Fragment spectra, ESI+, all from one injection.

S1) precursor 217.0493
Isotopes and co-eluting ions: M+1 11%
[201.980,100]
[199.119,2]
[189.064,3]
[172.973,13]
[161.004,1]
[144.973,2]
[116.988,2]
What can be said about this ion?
Ion formula C12H9O4+; adduct and structure open. A better scan would help confirm this. Some main peaks are unassigned, so the spectrum may be mixed. Elutes at 4359 s. CE 35.

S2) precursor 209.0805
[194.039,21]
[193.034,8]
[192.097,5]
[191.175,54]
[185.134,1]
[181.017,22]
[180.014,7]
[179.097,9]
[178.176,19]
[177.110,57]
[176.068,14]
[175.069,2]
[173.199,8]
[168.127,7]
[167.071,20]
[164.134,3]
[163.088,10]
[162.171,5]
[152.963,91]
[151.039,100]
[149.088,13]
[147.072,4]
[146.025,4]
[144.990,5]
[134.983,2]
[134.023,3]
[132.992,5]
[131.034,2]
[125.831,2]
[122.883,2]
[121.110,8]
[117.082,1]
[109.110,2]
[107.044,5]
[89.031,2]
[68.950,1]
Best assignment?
Ion formula probably C11H13O4+. Some main peaks are unassigned, so the spectrum may be mixed. The spectrum may be mixed. Elutes at 4367 s. CE 35.

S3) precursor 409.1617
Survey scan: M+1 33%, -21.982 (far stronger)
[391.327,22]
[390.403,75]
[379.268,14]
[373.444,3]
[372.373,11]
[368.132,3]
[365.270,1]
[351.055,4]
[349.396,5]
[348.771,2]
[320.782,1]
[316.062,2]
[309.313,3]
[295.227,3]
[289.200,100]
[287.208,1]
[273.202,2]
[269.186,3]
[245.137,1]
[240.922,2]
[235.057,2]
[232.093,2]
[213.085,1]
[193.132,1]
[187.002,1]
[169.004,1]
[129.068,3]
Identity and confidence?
Ion formula probably C22H26NaO6+. This ion alone may not settle the call. Some main peaks are unassigned, so the spectrum may be mixed. Elutes at 4369 s. CE 35.

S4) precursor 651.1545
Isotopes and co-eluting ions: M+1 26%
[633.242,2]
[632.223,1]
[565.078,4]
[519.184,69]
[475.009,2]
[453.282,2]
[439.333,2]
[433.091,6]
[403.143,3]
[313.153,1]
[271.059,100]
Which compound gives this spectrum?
Ion formula C29H31O17+; adduct and structure open. A better scan would help confirm this. Elutes at 4384 s. CE 35.
Peak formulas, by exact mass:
- 519.184 = C26H31O11+
- 271.059 = C15H11O5+

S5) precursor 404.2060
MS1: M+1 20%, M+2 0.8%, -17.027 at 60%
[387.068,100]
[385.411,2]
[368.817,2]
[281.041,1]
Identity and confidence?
Ion formula probably C22H30NO6+. This ion alone may not settle the call. Some main peaks are unassigned, so the spectrum may be mixed. Elutes at 4385 s. CE 35.

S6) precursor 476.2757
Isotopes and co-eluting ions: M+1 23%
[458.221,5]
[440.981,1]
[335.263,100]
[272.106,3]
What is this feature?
Ion formula C23H43NO7P+; adduct and structure open. A better scan would help confirm this. Some main peaks are unassigned, so the spectrum may be mixed. Elutes at 4418 s. CE 35.

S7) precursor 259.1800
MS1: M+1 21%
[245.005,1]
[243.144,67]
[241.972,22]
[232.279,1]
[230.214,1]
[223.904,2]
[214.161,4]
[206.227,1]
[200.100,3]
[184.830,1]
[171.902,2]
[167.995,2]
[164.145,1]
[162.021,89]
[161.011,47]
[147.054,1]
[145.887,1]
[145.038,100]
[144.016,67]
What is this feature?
Ion formula C16H23N2O+; adduct and structure open. A better scan would help confirm this. Some main peaks are unassigned, so the spectrum may be mixed. Elutes at 4431 s. CE 35.

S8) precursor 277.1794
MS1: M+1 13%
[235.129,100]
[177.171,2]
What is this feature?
Ion formula probably C17H25O3+. A better scan would help confirm this. Some main peaks are unassigned, so the spectrum may be mixed. Elutes at 4441 s. CE 35.

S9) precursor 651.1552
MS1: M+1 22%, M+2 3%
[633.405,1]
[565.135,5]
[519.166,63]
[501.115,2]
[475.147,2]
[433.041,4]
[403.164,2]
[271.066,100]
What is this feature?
Ion formula C29H31O17+; adduct and structure open. A better scan would help confirm this. Elutes at 4450 s. CE 35.
Peak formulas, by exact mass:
- 271.066 = C8H15O10+

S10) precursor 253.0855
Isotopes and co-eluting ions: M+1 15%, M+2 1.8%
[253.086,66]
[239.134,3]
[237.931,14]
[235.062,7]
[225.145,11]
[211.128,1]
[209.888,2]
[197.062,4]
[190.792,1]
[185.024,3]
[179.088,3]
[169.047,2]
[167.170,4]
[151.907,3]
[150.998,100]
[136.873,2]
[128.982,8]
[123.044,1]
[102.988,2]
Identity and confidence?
Ion formula C16H13O3+; adduct and structure open. A better scan would help confirm this. Some main peaks are unassigned, so the spectrum may be mixed. Elutes at 4457 s. CE 35.

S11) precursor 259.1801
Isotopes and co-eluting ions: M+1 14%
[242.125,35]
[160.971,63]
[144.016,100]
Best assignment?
Ion formula C16H23N2O+; adduct and structure open. A better scan would help confirm this. Some main peaks are unassigned, so the spectrum may be mixed. Elutes at 4457 s. CE 35.

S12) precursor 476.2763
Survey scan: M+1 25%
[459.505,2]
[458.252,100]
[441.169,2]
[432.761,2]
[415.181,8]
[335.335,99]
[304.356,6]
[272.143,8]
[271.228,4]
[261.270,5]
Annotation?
Ion formula C23H43NO7P+; adduct and structure open. A better scan would help confirm this. Some main peaks are unassigned, so the spectrum may be mixed. Elutes at 4485 s. CE 35.

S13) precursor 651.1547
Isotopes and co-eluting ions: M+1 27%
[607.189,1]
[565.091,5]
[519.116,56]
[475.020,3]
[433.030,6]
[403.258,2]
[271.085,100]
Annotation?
Ion formula C29H31O17+; adduct and structure open. A better scan would help confirm this. Some main peaks are unassigned, so the spectrum may be mixed. Elutes at 4487 s. CE 35.

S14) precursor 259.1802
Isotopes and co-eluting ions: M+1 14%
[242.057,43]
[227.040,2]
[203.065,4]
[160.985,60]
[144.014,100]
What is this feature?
Ion formula C16H23N2O+; adduct and structure open. A better scan would help confirm this. Some main peaks are unassigned, so the spectrum may be mixed. Elutes at 4490 s. CE 35.

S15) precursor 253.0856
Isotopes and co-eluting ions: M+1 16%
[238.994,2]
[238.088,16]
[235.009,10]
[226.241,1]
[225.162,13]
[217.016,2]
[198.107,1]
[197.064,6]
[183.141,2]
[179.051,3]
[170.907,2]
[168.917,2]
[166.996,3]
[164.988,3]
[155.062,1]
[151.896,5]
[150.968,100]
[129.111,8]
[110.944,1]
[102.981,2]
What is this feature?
Ion formula C16H13O3+; adduct and structure open. A better scan would help confirm this. Some main peaks are unassigned, so the spectrum may be mixed. Elutes at 4491 s. CE 35.

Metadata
Listed for the study as a whole: Petroselinum crispum, blank sample
MS platform: LTQ-FT (Thermo Fisher Scientific)
Sample: cultivar: Paramount; organism: Petroselinum crispum; tissue: shoot; treatment: greenhouse grown, 34S labeled
Study: LC-MS analysis of parsley
